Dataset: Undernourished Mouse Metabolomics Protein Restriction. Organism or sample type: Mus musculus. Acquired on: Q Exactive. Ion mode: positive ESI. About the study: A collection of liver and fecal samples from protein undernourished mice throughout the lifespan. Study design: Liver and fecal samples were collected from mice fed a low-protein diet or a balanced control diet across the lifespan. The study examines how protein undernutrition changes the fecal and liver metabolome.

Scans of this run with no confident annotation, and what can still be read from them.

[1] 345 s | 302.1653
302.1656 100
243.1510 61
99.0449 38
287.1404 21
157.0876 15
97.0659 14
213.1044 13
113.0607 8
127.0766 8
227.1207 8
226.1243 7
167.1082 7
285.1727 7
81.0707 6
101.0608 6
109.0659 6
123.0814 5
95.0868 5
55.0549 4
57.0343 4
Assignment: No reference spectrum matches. No formula scored well. By mass alone: 95.0868 C7H11+, 81.0707 C6H9+, 57.0343 C3H5O+, 55.0549 C4H7+.

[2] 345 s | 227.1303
209.1555 100
123.0817 58 (C8H11O+)
169.0879 35 (C9H13O3+ loss of C3H6O)
57.0707 23 (C4H9+)
121.1022 21 (C9H13+)
149.0979 15 (C10H13O+ loss of C2H6O3)
109.0658 12 (C7H9O+)
135.0820 12 (C9H11O+ loss of C3H8O3)
107.0865 11 (C8H11+)
81.0708 10 (C6H9+)
163.1133 10 (C11H15O+ loss of CH2O2 + H2O)
153.0916 10 (C9H13O2+ loss of C3H6O2)
93.0711 9 (C7H9+)
227.1293 8 (precursor)
213.1143 7 (C11H17O4+ loss of CH2)
111.0455 7 (C6H7O2+)
67.0550 7 (C5H7+)
105.0712 6 (C8H9+)
125.0970 6 (C8H13O+)
139.1133 6 (C9H15O+ loss of C3H4O3)
114.9576 5
97.0658 5 (C6H9O+)
191.1083 5 (C12H15O2+ loss of 2 H2O)
79.0552 5 (C6H7+)
199.1451 4
69.0708 4 (C5H9+)
209.1226 4
95.0863 4
Assignment: Likely formula C12H18O4 ([M+H]+, ion C12H19O4+).

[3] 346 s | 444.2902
168.1035 100 (C9H14NO2+)
399.2312 96
108.0818 58 (C7H10N+)
274.1460 53
107.0502 51 (C7H7O+)
293.1887 40
150.0931 26 (C9H12NO+)
165.0926 23 (C10H13O2+)
214.1243 18 (C14H16NO+)
275.1774 14
83.0863 12 (C6H11+)
126.0925 12 (C7H12NO+)
426.1982 10
301.1829 7
167.0953 7
55.0550 7 (C4H7+)
180.1040 6 (C10H14NO2+)
381.2250 6
203.1081 5 (C13H15O2+)
79.0550 5 (C6H7+)
399.1776 5
293.1585 5 (C13H25O7+)
81.0706 5 (C6H9+)
339.2103 5
283.1716 4
149.0967 4
145.1020 3
166.0883 3
Assignment: Tentative composition C21H43NNaO7+. This ion alone may not settle the call.

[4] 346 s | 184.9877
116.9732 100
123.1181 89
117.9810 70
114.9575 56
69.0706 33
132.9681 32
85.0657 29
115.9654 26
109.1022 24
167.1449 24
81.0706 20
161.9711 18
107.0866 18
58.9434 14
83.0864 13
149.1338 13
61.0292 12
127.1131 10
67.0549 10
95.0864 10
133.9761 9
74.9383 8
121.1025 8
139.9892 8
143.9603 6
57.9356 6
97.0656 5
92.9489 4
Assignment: Reads as inorganic or metal-containing ion. This scan alone may not settle the call.

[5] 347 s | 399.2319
168.1036 100 (C9H14NO2+)
108.0818 74 (C7H10N+)
107.0502 68 (C7H7O+)
274.1463 66 (C16H20NO3+)
293.1886 50
399.2312 40 (precursor)
150.0929 29 (C9H12NO+)
214.1248 26 (C14H16NO+)
83.0863 16 (C6H11+)
275.1778 16
55.0551 14 (C4H7+)
126.0925 11 (C7H12NO+)
180.1038 6 (C10H14NO2+)
166.0879 6 (C9H12NO2+)
339.2096 6 (C21H27N2O2+ loss of C2H4O2)
273.1335 5
167.0958 5
381.2212 5 (C23H29N2O3+ loss of H2O)
256.1371 5
Assignment: Likely formula C23H30N2O4 ([M+H]+, ion C23H31N2O4+). This scan alone may not settle the call.

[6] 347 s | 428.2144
165.0927 100 (C10H13O2+)
276.1292 11 (C12H22NO4S+)
137.0975 11 (C9H13O+)
109.1023 5 (C8H13+)
126.0231 5 (C2H8NO3S+)
81.0707 4 (C6H9+)
123.1180 4
67.0550 3
Assignment: Likely formula C21H33NO6S ([M+H]+, ion C21H34NO6S+).
Possible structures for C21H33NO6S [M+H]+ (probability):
Cc1c(C)c2c(c(C)c1O)CCC(C)(CCCC(C)C(=O)NCCS(=O)(=O)O)O2 (in silico): 0.18
other: 0.82

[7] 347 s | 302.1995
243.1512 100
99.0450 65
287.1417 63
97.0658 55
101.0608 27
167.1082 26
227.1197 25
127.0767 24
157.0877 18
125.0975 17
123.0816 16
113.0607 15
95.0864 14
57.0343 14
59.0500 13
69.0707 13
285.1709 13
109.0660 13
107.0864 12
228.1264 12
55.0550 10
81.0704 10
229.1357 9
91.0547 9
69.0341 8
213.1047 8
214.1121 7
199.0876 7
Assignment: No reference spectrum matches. No formula scored well. Mass differences fit NH3 to 285.1709. By mass alone: 107.0864 C8H11+, 95.0864 C7H11+, 69.0707 C5H9+, 59.0500 C3H7O+, 57.0343 C3H5O+, 55.0550 C4H7+.

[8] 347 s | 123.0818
123.0817 100 (precursor)
81.0707 25 (C6H9+ loss of C2H2O)
67.0549 6 (C5H7+ loss of C3H4O)
95.0867 6 (C7H11+ loss of CO)
57.0706 2 (C4H9+ loss of C4H2O)
55.0551 2 (C4H7+ loss of C4H4O)
96.0453 2
79.0548 1 (C6H7+ loss of C2H4O)
106.0747 1
70.9321 1
65.0839 1
Assignment: Likely formula C8H10O ([M+H]+, ion C8H11O+). This scan alone may not settle the call.
Possible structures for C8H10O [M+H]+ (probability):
3,4-Xylenol, Cc1ccc(O)cc1C: 0.04
2-Methylbenzyl alcohol, Cc1ccccc1CO: 0.03
2,4-dimethylphenol, Cc1ccc(O)c(C)c1: 0.03
4-Ethylphenol, CCc1ccc(O)cc1: 0.03
2,6-Xylenol, Cc1cccc(C)c1O: 0.03
other: 0.84

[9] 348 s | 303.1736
303.1726 100 (precursor)
243.1516 58 (C15H19N2O+ loss of C2H4O2)
180.1037 36 (C10H14NO2+)
124.0770 14 (C7H10NO+)
166.0879 11 (C9H12NO2+)
215.1200 8 (C13H15N2O+ loss of C4H8O2)
120.0819 5 (C8H10N+)
244.1546 5
138.0925 4 (C8H12NO+)
148.0771 4 (C9H10NO+)
147.0820 4 (C10H11O+)
97.0655 4 (C6H9O+)
121.0899 4
215.1567 4 (C14H19N2+ loss of C3H4O3)
229.1353 4 (C14H17N2O+ loss of C3H6O2)
288.1454 4
228.1271 3
285.1627 3 (C17H21N2O2+ loss of H2O)
96.0818 3 (C6H10N+)
226.1254 3 (C15H16NO+ loss of C2H7NO2)
81.0705 3 (C6H9+)
99.0449 3 (C5H7O2+)
119.0868 3 (C9H11+)
230.1438 3
95.0867 3 (C7H11+)
55.0550 2 (C4H7+)
149.0986 2
202.1241 2
Assignment: Tentative composition C17H23N2O3+. This scan alone may not settle the call.

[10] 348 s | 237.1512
179.1086 100 (C11H15O2+ loss of C3H6O)
137.0976 41 (C9H13O+)
159.1185 35 (C12H15+ loss of C2H6O3)
123.0816 27 (C8H11O+)
177.1292 23 (C12H17O+ loss of C2H4O2)
135.1183 14 (C10H15+)
161.0981 13 (C11H13O+ loss of C3H8O2)
119.0869 11 (C9H11+)
95.0867 11 (C7H11+)
237.1507 6 (precursor)
109.1022 6 (C8H13+)
144.0947 5
136.0892 4
121.1024 4 (C9H13+)
131.9524 3
131.0867 3
101.0604 3
219.1402 3
93.0708 3
107.0867 3
Assignment: Likely formula C14H20O3 ([M+H]+, ion C14H21O3+). This scan alone may not settle the call.
Possible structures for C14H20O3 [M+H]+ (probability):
CC(=O)C=C(C)C12OOC(C=C1C)CC2(C)C: 0.38
CC(=O)C=C(C)C12OC1(C)C1OC1CC2(C)C: 0.10
4-[5-(4-oxopentan-2-yl)furan-2-yl]pentan-2-one, CC(=O)CC(C)c1ccc(C(C)CC(C)=O)o1: 0.08
other: 0.44

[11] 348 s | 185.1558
123.1181 100 (C9H15+ loss of C2H6O2)
116.9731 86
117.9810 62
114.9574 42
69.0706 33 (C5H9+)
85.0657 29 (C5H9O+)
115.9652 25
132.9681 24
109.1022 24 (C8H13+ loss of C3H8O2)
167.1446 24 (C11H19O+ loss of H2O)
81.0707 18 (C6H9+)
161.9713 18
83.0863 18 (C6H11+)
149.1337 16 (C11H17+ loss of 2 H2O)
107.0865 15 (C8H11+ loss of C3H10O2)
58.9435 11
61.0291 11 (C2H5O2+)
95.0865 11 (C7H11+ loss of C4H10O2)
67.0550 8 (C5H7+)
121.1024 8 (C9H13+ loss of C2H8O2)
133.9757 8
127.1130 7 (C8H15O+ loss of C3H6O)
57.9356 6
74.9383 5
97.0658 5 (C6H9O+ loss of C5H12O)
57.0707 5 (C4H9+)
139.9897 5
75.9460 5
Assignment: Likely formula C11H20O2 ([M+H]+, ion C11H21O2+).

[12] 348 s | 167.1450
85.0656 100 (C5H9O+ loss of C6H10)
167.1445 95 (precursor)
123.1180 72 (C9H15+ loss of C2H4O)
84.9606 35
107.0867 29 (C8H11+ loss of C3H8O)
149.1341 18 (C11H17+ loss of H2O)
109.1023 16 (C8H13+ loss of C3H6O)
81.0706 15 (C6H9+ loss of C5H10O)
121.1025 13 (C9H13+ loss of C2H6O)
67.0550 11 (C5H7+)
95.0867 11 (C7H11+ loss of C4H8O)
83.0863 10 (C6H11+ loss of C5H8O)
59.0499 9 (C3H7O+)
93.0711 7 (C7H9+ loss of C4H10O)
109.0661 6 (C7H9O+ loss of C4H10)
111.0457 5
132.8927 4
69.0705 4 (C5H9+ loss of C6H10O)
100.9525 4
Assignment: Composition C11H19O+; not identified further. This scan alone may not settle the call.

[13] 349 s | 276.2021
259.1751 100 (C14H27O2S+ loss of NH3)
163.1497 39 (C12H19+)
83.0863 33 (C6H11+)
61.0115 30 (C2H5S+)
181.1606 23 (C12H21O+ loss of C2H9NOS)
55.0551 23 (C4H7+)
69.0706 21 (C5H9+)
97.1022 20 (C7H13+)
81.0707 17 (C6H9+)
107.0866 16 (C8H11+)
199.1716 12 (C12H23O2+ loss of C2H7NS)
95.0864 11 (C7H11+)
121.1025 11 (C9H13+)
57.0707 10 (C4H9+)
97.0659 9 (C6H9O+)
93.0707 8 (C7H9+)
111.0816 7 (C7H11O+)
125.0975 7 (C8H13O+)
71.0863 6 (C5H11+)
67.0550 6 (C5H7+)
135.1186 6 (C10H15+)
276.2021 5 (precursor)
109.1025 5 (C8H13+)
73.0290 4 (C3H5O2+)
123.1181 4 (C9H15+)
71.0498 4
79.0551 4
171.1220 3
Assignment: Tentative composition C14H30NO2S+. This scan alone may not settle the call.
Possible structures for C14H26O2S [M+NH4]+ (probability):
CCCCCCCCCC1CC(=O)OCCS1 (in silico): 0.10
other: 0.90

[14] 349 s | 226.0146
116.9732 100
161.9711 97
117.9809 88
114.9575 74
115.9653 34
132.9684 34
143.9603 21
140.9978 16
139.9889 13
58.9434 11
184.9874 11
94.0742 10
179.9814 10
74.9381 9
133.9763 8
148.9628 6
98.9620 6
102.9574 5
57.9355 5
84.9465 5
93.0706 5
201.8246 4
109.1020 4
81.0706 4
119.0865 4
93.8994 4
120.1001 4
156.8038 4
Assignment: Reads as inorganic or metal-containing ion.

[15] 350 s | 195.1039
195.1036 100 (precursor)
89.0606 26
138.0677 14
177.0924 11 (C11H13O2+ loss of H2O)
107.0867 10 (C8H11+ loss of C3H4O3)
91.0550 10 (C7H7+)
79.0549 7 (C6H7+)
135.0815 6 (C9H11O+ loss of C2H4O2)
83.0498 6 (C5H7O+)
163.0768 6 (C10H11O2+ loss of CH4O)
111.0818 5 (C7H11O+ loss of C4H4O2)
109.0656 5 (C7H9O+ loss of C4H6O2)
136.0487 5
83.0862 4 (C6H11+)
133.0872 4
149.8359 4
135.0453 4 (C8H7O2+ loss of C3H8O)
117.0709 4 (C9H9+ loss of C2H6O3)
137.0976 3 (C9H13O+ loss of C2H2O2)
109.1021 3 (C8H13+ loss of C3H2O3)
110.0721 3
116.9694 3
121.1032 3 (C9H13+ loss of C2H2O3)
119.0862 3 (C9H11+ loss of C2H4O3)
98.9951 3
62.8958 3
Assignment: Tentative composition C11H15O3+.
